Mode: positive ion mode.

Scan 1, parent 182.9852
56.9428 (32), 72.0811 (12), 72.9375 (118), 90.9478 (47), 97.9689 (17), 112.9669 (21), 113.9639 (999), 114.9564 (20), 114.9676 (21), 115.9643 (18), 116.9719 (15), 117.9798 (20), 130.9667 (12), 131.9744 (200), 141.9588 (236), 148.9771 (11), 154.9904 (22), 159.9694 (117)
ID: Reads as inorganic or metal-containing ion. Estimated probability 0.80. Observed at 5.2 min.

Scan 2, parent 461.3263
81.0702 (178, C6H9+), 95.0856 (116, C7H11+), 107.0856 (158, C8H11+), 109.1014 (196, C8H13+), 119.0856 (123, C9H11+), 121.1013 (110), 133.1013 (110, C10H13+), 135.1169 (128, C10H15+), 149.0962 (314, C10H13O+), 151.0756 (999, C9H11O2+), 152.0790 (99), 175.1120 (113, C12H15O+), 176.9925 (383), 189.1276 (132, C13H17O+), 191.1066 (450, C12H15O2+), 205.1224 (168, C13H17O2+), 417.2382 (472), 418.2414 (230)
ID: Tentative composition C28H45O5+. Estimated probability 0.70. Observed at 5.2 min.

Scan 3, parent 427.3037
81.0701 (46, C6H9+), 85.0285 (45, C4H5O2+), 93.0700 (35, C7H9+), 95.0856 (47, C7H11+), 109.1013 (40, C8H13+), 115.0367 (520, C3H8NaO3+), 123.1169 (36, C9H15+), 135.1168 (37, C10H15+), 149.0963 (304, C10H13O+), 150.0996 (166), 151.0758 (32, C9H11O2+), 175.1122 (57, C12H15O+), 176.1153 (33), 189.1275 (190, C13H17O+), 190.1310 (124), 203.1435 (54, C14H19O+), 409.2742 (31), 427.3037 (999, C22H44NaO6+ (precursor))
ID: C22H44NaO6+; most likely C22H44O6 as [M+Na]+. No structure assigned. A better scan would help confirm this. Estimated probability 0.91. Observed at 5.2 min.

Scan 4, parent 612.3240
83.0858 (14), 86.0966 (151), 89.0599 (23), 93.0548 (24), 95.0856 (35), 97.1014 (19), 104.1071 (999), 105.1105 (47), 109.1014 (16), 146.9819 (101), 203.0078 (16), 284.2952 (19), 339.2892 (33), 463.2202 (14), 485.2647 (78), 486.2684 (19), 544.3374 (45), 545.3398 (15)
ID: Fragments with one fitting formula: 104.1071 C5H14NO+, 86.0966 C5H12N+. Often a marker: 104.1071 (choline), 86.0966 (leucine or isoleucine immonium); isomers are possible. Formula: undetermined. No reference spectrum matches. Observed at 5.2 min.

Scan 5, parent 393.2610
57.0340 (25, C3H5O+), 67.0546 (28, C5H7+), 69.0702 (25, C5H9+), 75.0443 (23, C3H7O2+), 79.0545 (21, C6H7+), 81.0701 (37, C6H9+), 95.0855 (38, C7H11+), 105.0700 (23, C8H9+), 107.0856 (28, C8H11+), 109.1012 (19, C8H13+), 110.0601 (32), 121.1012 (28), 133.1013 (19, C10H13+), 149.0235 (104), 150.0269 (55), 195.1226 (21, C8H19O5+), 376.2597 (49), 393.2616 (999, C21H38NaO5+ (precursor))
ID: Tentative composition C21H38NaO5+. A better scan would help confirm this. Estimated probability 0.70. Observed at 5.2 min.

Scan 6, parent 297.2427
67.0547 (124, C5H7+), 69.0703 (250, C5H9+), 81.0701 (370, C6H9+), 83.0858 (145, C6H11+), 88.0216 (351), 95.0856 (332, C7H11+), 97.1013 (119, C7H13+), 107.0856 (150, C8H11+), 109.1013 (483, C8H13+), 116.0530 (999), 121.1014 (170), 135.1170 (177, C10H15+), 137.0964 (199, C9H13O+), 137.1327 (140, C10H17+), 148.0251 (221), 149.1329 (218, C11H17+), 261.2214 (135, C18H29O+ (loss of 2 H2O)), 279.2321 (407, C18H31O2+ (loss of H2O))
ID: Composition C18H33O3+; not identified further. Estimated probability 0.99. Observed at 5.2 min.

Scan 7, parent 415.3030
81.0700 (14), 85.0287 (7), 91.8917 (9), 93.0701 (7), 95.0857 (14), 105.0700 (9), 107.0856 (12), 109.1014 (13), 115.0367 (485, C3H8NaO3+), 116.0401 (17), 119.0857 (52, C9H11+), 121.1014 (11), 123.1169 (7), 133.0650 (18), 135.1169 (10), 167.0703 (9), 323.2551 (21), 415.3034 (999, C21H44NaO6+ (precursor))
ID: C21H44NaO6+; most likely C21H44O6 as [M+Na]+. No structure assigned. A better scan would help confirm this. Estimated probability 0.87. Observed at 5.2 min.

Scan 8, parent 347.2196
67.0546 (63, C5H7+), 81.0701 (157, C6H9+), 83.0857 (30, C6H11+), 93.0700 (29, C7H9+), 95.0856 (154, C7H11+), 107.0857 (29, C8H11+), 109.1013 (104, C8H13+), 121.1013 (62), 123.1170 (48, C9H15+), 135.1170 (45, C10H15+), 139.0755 (44, C8H11O2+), 147.1169 (29, C11H15+), 201.1639 (70, C15H21+), 219.1746 (58, C15H23O+), 251.2009 (84, C16H27O2+ (loss of C3H5NaO2)), 261.2215 (26, C18H29O+ (loss of CH3NaO3)), 279.2323 (77, C18H31O2+ (loss of CHNaO2)), 347.2197 (999, C19H32NaO4+ (precursor))
ID: C19H32NaO4+; most likely C19H32O4 as [M+Na]+. No structure assigned. A better scan would help confirm this. Estimated probability 0.74. Observed at 5.2 min.

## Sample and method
Sample origin: Mus musculus
Acquired on: Q Exactive
Study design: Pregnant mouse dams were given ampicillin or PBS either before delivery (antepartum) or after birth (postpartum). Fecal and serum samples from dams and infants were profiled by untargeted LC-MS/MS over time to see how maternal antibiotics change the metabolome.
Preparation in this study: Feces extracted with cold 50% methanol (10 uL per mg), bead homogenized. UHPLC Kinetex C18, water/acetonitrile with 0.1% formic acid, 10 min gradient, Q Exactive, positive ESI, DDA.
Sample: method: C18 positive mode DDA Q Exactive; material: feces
Study: Maternal Infant Mouse Antibiotics
Repository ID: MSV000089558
